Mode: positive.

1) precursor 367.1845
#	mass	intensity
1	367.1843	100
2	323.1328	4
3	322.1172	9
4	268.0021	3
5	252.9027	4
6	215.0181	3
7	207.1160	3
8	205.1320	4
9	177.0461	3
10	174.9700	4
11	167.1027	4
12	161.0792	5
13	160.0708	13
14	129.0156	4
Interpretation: Composition C18H27N2O6+; not identified further. This scan alone may not settle the call. It comes off at 43 s.

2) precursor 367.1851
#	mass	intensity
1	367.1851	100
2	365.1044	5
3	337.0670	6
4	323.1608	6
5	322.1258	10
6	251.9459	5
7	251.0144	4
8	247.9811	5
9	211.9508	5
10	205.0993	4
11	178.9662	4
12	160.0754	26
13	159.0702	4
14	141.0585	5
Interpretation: Composition C18H27N2O6+; not identified further. This scan alone may not settle the call. It comes off at 45 s.

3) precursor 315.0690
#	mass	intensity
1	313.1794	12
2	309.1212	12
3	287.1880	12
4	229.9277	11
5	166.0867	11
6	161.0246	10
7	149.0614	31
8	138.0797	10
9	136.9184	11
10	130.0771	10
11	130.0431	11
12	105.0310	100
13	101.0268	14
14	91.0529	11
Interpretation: Unassigned. It comes off at 47 s.

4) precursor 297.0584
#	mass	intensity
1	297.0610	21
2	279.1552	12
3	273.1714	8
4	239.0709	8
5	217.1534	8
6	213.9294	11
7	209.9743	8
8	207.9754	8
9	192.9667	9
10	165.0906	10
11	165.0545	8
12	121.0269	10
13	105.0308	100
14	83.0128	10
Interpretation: No confident match or formula. It comes off at 55 s.

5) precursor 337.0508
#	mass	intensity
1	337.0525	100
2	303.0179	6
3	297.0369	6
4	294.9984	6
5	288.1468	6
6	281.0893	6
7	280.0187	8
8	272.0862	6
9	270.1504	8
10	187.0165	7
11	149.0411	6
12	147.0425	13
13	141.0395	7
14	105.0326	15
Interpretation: Best ion formula, uncertain: C16H15Cl2N2O2+. This scan alone may not settle the call. It comes off at 60 s.

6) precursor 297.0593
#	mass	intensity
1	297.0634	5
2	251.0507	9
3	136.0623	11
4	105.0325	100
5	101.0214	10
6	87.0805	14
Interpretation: C13H13O8+; most likely C13H12O8 as [M+H]+. No structure assigned. This scan alone may not settle the call. It comes off at 67 s.
Peak assignments: 105.0325 = C7H5O+
Candidates for C13H12O8 [M+H]+, with the chance of each: 2-(2-benzoyloxy-2-oxoethyl)-2-hydroxybutanedioic acid, O=C(O)CC(O)(CC(=O)OC(=O)c1ccccc1)C(=O)O: 8%; 2-benzoyloxypropane-1,2,3-tricarboxylic acid, O=C(O)CC(CC(=O)O)(OC(=O)c1ccccc1)C(=O)O: 5%; something else: 87%

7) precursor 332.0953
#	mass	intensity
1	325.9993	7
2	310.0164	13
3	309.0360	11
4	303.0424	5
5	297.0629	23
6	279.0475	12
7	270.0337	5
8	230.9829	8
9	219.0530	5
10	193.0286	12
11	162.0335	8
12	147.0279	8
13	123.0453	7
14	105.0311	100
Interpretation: Composition C13H18NO9+; not identified further. This scan alone may not settle the call. Much of the strong signal is not assigned to this ion. It comes off at 70 s.

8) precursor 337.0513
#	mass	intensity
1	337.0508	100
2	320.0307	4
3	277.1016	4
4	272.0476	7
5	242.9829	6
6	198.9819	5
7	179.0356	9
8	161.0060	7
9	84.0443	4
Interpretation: Tentatively CC(Cl)C(=O)N1N=C(c2ccc(Cl)cc2)CC1c1ccco1 (C16H14Cl2N2O2, [M+H]+). It comes off at 71 s.
Peak assignments: 84.0443 = C4H6NO+; 179.0356 = C9H8ClN2+; 198.9819 = C8H5Cl2N2+; 272.0476 = C15H11ClNO2+; 337.0508 = C16H15Cl2N2O2+ precursor
Candidates for C16H14Cl2N2O2 [M+H]+, with the chance of each: CC(Cl)C(=O)N1N=C(c2ccc(Cl)cc2)CC1c1ccco1: 54%; something else: 46%

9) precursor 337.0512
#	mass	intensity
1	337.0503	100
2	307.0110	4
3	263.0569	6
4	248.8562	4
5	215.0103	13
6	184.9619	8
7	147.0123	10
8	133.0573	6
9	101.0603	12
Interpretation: Best ion formula, uncertain: C16H15Cl2N2O2+. This scan alone may not settle the call. It comes off at 72 s.

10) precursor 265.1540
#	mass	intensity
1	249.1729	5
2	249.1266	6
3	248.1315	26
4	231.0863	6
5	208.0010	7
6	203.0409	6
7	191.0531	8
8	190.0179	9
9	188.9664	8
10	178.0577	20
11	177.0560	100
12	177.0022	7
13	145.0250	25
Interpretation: Composition C14H21N2O3+; not identified further. This scan alone may not settle the call. It comes off at 75 s.

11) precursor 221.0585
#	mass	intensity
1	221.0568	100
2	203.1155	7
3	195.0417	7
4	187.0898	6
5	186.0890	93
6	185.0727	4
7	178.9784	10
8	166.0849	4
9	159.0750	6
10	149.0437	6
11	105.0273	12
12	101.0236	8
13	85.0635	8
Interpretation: C10H10ClN4+; most likely C10H9ClN4 as [M+H]+. No structure assigned. This scan alone may not settle the call. It comes off at 76 s.
Peak assignments: 195.0417 = C8H8ClN4+; 221.0568 = C10H10ClN4+ precursor

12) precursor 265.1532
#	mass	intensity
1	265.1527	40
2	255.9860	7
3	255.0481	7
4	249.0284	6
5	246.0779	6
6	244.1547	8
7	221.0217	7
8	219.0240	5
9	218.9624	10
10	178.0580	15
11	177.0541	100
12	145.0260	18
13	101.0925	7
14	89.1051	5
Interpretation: [M+H]+ of C14H20N2O3; a weak lead is Feruloylputrescine, COc1cc(C=CC(=O)NCCCCN)ccc1O or something close to it. This scan alone may not settle the call. It comes off at 76 s.
Peak assignments: 177.0541 = C10H9O3+; 265.1527 = C14H21N2O3+ precursor
Candidates for C14H20N2O3 [M+H]+, with the chance of each: Feruloylputrescine, COc1cc(C=CC(=O)NCCCCN)ccc1O: 39%; COc1ccc(C=CC(=O)NCCCCN)cc1O: 22%; something else: 39%

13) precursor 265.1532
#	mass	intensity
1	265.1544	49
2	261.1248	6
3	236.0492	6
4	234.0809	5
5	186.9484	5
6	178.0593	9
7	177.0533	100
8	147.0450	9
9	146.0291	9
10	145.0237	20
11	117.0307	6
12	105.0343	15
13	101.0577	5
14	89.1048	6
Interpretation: [M+H]+ of C14H20N2O3; probably Feruloylputrescine, COc1cc(C=CC(=O)NCCCCN)ccc1O or a near isomer. It comes off at 77 s.
Peak assignments: 105.0343 = C7H5O+; 177.0533 = C10H9O3+; 265.1544 = C14H21N2O3+ precursor
Candidates for C14H20N2O3 [M+H]+, with the chance of each: Feruloylputrescine, COc1cc(C=CC(=O)NCCCCN)ccc1O: 45%; COc1ccc(C=CC(=O)NCCCCN)cc1O: 9%; something else: 46%

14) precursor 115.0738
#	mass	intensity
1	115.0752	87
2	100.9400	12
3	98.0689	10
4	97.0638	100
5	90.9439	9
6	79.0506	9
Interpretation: Best ion formula, uncertain: C6H11O2+. It comes off at 78 s.
Peak assignments: 97.0638 = C6H9O+; 115.0752 = C6H11O2+ precursor

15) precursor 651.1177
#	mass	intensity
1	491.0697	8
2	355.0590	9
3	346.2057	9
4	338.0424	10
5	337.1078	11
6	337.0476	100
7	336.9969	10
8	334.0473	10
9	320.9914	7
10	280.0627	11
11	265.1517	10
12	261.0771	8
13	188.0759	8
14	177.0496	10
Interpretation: Best ion formula, uncertain: C26H28NaO18+. It comes off at 79 s.
Peak assignments: 261.0771 = C14H13O5+

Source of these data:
Sample origin: Citrus sinensis
MS platform: maXis 4G
This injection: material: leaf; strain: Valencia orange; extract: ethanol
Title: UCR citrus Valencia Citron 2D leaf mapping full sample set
